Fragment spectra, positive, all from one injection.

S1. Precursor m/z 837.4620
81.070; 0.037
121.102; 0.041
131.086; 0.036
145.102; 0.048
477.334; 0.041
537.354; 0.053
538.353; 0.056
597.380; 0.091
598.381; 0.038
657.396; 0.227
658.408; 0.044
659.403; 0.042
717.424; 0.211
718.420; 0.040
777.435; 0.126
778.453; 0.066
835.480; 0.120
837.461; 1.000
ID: Losses from the precursor: C6H12O6 to 657.396. By mass alone: 145.102 C11H13+, 131.086 C10H11+, 81.070 C6H9+. tR 5.0 min.

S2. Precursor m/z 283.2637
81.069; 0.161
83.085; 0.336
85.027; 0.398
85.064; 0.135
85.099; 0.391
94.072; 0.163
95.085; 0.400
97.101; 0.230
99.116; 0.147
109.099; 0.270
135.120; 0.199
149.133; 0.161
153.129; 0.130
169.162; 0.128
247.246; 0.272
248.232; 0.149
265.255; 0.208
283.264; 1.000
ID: Composition C18H35O2+; not identified further. tR 5.1 min.

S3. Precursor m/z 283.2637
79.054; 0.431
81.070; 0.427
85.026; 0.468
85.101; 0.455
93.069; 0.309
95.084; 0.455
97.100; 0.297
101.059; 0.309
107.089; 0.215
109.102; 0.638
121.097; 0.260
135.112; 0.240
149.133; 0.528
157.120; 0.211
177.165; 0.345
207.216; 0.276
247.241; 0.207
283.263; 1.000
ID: Composition C18H35O2+; not identified further. tR 5.0 min.

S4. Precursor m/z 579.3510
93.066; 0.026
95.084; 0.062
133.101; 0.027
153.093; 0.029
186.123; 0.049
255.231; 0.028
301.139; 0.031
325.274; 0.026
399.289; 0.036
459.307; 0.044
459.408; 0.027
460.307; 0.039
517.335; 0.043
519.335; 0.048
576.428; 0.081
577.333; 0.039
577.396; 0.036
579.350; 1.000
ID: Losses from the precursor: C6H12O6 to 399.289. By mass alone: 133.101 C10H13+. tR 4.9 min.

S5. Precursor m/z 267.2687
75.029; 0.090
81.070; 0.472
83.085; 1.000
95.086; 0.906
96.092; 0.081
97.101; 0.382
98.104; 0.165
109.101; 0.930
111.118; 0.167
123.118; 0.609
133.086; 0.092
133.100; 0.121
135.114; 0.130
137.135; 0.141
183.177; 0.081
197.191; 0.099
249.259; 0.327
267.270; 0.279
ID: Tentative composition C18H35O+. The call may need more than this one scan. tR 5.0 min.
Fragment ions: 267.270 C18H35O+ precursor | 197.191 C13H25O+ | 109.101 C8H13+ | 97.101 C7H13+ | 95.086 C7H11+ | 83.085 C6H11+ | 81.070 C6H9+

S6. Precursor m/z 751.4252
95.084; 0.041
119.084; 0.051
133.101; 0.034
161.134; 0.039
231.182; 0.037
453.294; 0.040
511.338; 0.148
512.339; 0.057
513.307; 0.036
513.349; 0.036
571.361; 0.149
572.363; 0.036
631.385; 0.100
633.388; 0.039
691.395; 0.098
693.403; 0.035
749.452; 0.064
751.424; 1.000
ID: Tentative composition C38H64NaO13+. tR 4.9 min.
Fragment ions: 751.424 C38H64NaO13+ precursor | 571.361 C32H52NaO7+ | 513.307 C27H45O9+ | 511.338 C30H48NaO5+ | 453.294 C27H42NaO4+ | 133.101 C10H13+

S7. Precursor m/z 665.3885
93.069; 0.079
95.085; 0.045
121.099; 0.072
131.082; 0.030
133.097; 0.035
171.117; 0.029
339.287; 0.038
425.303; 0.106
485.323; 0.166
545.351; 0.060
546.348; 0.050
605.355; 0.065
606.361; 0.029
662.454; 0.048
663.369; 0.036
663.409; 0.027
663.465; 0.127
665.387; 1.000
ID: Tentative composition C36H57O11+. tR 5.0 min.

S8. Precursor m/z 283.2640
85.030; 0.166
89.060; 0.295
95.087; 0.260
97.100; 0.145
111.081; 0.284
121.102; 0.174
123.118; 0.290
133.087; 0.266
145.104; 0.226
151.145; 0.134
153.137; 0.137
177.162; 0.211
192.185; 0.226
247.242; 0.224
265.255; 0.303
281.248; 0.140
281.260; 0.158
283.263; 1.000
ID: Composition C18H35O2+; not identified further. This scan alone may not settle the call. tR 5.0 min.

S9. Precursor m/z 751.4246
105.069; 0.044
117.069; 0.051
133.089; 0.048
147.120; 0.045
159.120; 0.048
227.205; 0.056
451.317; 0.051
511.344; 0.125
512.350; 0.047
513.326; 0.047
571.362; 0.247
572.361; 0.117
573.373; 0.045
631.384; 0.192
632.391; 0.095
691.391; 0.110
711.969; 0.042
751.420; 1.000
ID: Tentative composition C40H63O13+. tR 4.9 min.
Fragment ions: 751.420 C40H63O13+ precursor | 632.391 C36H56O9+• | 631.384 C36H55O9+ | 571.362 C34H51O7+ | 513.326 C24H49O11+ | 511.344 C32H47O5+ | 117.069 C9H9+ | 105.069 C8H9+

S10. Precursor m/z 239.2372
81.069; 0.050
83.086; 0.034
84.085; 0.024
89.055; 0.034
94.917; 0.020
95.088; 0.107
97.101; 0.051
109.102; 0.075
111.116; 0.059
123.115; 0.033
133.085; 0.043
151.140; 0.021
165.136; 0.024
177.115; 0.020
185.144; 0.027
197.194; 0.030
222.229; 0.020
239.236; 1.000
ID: C16H31O+; most likely C16H30O as [M+H]+. No structure assigned. tR 5.0 min.

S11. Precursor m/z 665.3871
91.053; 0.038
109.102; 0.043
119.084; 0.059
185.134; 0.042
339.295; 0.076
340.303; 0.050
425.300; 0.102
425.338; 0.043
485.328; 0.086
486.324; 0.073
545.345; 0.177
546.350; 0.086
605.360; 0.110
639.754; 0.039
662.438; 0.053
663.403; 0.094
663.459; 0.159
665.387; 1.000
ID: Tentative composition C36H57O11+. This scan alone may not settle the call. tR 5.0 min.

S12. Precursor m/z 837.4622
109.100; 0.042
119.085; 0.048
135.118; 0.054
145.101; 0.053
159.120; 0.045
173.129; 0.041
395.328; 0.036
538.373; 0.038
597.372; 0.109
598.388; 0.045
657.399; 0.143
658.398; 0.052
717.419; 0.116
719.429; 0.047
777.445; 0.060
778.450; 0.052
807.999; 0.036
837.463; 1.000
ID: Losses from the precursor: C6H12O6 to 657.399. By mass alone: 145.101 C11H13+, 119.085 C9H11+, 109.100 C8H13+. tR 5.0 min.

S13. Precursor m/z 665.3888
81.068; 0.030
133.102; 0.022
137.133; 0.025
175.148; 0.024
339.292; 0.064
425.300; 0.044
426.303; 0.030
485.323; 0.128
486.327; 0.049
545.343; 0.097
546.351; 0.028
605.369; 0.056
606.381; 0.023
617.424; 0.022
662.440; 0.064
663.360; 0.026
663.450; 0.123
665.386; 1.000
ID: Tentative composition C36H57O11+. This scan alone may not settle the call. tR 4.9 min.

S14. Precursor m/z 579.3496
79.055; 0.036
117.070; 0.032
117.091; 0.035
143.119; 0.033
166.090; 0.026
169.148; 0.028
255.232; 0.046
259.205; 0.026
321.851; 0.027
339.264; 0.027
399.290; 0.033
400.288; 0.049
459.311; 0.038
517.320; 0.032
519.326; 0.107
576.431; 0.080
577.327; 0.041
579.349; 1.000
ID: Losses from the precursor: C2H4O2 to 519.326. By mass alone: 117.070 C9H9+. tR 4.9 min.

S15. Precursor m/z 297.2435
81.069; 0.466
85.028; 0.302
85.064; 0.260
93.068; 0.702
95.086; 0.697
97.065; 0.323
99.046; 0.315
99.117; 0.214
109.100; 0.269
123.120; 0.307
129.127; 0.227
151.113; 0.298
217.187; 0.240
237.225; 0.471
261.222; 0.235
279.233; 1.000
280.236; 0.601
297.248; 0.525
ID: Losses from the precursor: H2O to 279.233, 2 H2O to 261.222. By mass alone: 99.117 C7H15+, 97.065 C6H9O+, 95.086 C7H11+, 85.028 C4H5O2+. tR 4.9 min.

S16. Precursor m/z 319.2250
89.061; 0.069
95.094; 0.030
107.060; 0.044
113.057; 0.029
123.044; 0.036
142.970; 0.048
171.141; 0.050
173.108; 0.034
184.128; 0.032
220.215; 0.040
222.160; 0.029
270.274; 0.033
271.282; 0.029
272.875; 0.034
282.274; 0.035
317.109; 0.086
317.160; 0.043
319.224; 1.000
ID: Composition C18H32NaO3+; not identified further. Another ion of the same compound would help confirm this. tR 4.9 min.

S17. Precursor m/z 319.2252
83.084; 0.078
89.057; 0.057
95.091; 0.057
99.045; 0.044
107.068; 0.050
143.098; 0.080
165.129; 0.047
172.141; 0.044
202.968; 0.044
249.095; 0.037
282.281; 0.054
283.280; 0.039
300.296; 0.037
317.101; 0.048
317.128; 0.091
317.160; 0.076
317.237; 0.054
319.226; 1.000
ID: Composition C18H32NaO3+; not identified further. Another ion of the same compound would help confirm this. tR 4.9 min.

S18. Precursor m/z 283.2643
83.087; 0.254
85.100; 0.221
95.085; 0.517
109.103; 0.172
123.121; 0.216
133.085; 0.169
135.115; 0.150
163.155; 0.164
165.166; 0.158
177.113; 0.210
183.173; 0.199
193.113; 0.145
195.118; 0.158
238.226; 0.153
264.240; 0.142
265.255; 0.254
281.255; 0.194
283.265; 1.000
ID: Tentative composition C18H35O2+. tR 5.0 min.

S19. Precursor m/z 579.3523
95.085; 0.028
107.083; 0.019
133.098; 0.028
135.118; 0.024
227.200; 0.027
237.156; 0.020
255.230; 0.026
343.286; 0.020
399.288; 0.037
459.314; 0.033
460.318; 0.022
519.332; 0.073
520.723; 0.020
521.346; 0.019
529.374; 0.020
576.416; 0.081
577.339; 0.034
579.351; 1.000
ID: Tentative composition C32H51O9+. tR 5.0 min.

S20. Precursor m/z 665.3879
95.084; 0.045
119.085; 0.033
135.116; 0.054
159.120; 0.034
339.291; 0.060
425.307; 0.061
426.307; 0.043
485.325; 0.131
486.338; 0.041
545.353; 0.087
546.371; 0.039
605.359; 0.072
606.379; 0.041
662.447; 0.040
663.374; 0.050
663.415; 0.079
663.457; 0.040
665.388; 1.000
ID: Tentative composition C36H57O11+. tR 5.0 min.

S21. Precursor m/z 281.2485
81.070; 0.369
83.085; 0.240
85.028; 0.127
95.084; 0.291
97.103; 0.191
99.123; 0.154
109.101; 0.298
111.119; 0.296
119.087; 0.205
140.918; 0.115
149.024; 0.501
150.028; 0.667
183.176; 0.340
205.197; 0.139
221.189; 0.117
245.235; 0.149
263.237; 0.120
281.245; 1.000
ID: Losses from the precursor: H2O to 263.237. By mass alone: 109.101 C8H13+, 85.028 C4H5O2+, 83.085 C6H11+, 81.070 C6H9+. tR 4.9 min.

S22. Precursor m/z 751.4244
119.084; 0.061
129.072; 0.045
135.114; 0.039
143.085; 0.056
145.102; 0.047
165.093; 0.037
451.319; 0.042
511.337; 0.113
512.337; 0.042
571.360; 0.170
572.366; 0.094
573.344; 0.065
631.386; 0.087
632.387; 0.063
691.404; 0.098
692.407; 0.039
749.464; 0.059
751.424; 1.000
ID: Tentative composition C40H63O13+. This scan alone may not settle the call. tR 4.9 min.

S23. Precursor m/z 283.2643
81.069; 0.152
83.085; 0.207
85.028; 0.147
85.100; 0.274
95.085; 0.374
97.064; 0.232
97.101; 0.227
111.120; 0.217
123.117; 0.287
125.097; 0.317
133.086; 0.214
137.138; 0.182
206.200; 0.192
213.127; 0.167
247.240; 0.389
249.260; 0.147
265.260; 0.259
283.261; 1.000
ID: Tentative composition C18H35O2+. tR 5.0 min.

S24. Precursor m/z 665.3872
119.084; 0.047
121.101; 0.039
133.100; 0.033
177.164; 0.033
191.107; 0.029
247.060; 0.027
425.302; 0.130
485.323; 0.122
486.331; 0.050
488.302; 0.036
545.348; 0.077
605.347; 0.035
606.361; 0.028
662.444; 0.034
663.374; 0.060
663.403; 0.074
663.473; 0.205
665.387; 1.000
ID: Tentative composition C36H57O11+. This scan alone may not settle the call. tR 4.9 min.

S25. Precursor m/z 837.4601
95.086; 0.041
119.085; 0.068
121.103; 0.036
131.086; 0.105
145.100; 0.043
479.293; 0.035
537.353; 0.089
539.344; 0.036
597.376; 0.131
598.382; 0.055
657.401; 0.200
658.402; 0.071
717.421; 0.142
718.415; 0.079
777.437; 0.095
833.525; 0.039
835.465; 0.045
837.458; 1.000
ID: Tentative composition C42H70NaO15+. tR 5.0 min.
Fragment ions: 837.458 C42H70NaO15+ precursor | 777.437 C40H66NaO13+ | 657.401 C36H58NaO9+ | 597.376 C34H54NaO7+ | 539.344 C26H51O11+ | 537.353 C32H50NaO5+ | 131.086 C10H11+ | 119.085 C9H11+ | 95.086 C7H11+

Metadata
MS platform: maXis
Method: RP C18 LC-MS/MS positive, maXis qTOF
Run type: blank
Data set: AMG 500 antibiotics 09222016
